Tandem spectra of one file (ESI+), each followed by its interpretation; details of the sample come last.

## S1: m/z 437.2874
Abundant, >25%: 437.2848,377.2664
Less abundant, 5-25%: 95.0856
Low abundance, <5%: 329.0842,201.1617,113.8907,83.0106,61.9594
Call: Mass differences fit C2H4O2 to 377.2664. Low-mass fragments fit 95.0856 C7H11+. Formula candidates: C23H42NaO6+, score 0.16. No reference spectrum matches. Retention time: 341 s.

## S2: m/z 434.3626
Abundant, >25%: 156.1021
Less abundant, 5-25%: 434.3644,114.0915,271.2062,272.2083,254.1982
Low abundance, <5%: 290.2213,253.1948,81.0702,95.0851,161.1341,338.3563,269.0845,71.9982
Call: Ion formula probably C27H48NO3+. Estimated probability 0.79. Retention time: 344 s.
Peak assignments: 114.0915 = C6H12NO+ | 156.1021 = C8H14NO2+ | 434.3644 = precursor

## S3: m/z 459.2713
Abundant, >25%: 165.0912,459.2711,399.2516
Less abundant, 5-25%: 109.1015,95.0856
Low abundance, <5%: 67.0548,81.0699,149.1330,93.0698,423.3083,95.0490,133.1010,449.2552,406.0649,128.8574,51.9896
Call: Mass differences fit C2H4O2 to 399.2516. Formula candidates: C20H44O9P+, score 0.54; C25H40NaO6+, score 0.20. Top candidate: [M+H]+ of C20H43O9P. Under C20H44O9P+: peaks explained: 399.2516 C18H40O7P+, 165.0912 C10H13O2+, 149.1330 C11H17+, 109.1015 C8H13+, 95.0856 C7H11+, 81.0699 C6H9+, 67.0548 C5H7+. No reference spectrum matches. Retention time: 345 s.

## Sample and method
Source: Homo sapiens
MS platform: Q Exactive
Run details: clinical group: rheumatoid arthritis; treatment: Rox diet; material: feces; time: 14 days before diet
Title: Pilot Data - Human Rheumatoid arthritis
MassIVE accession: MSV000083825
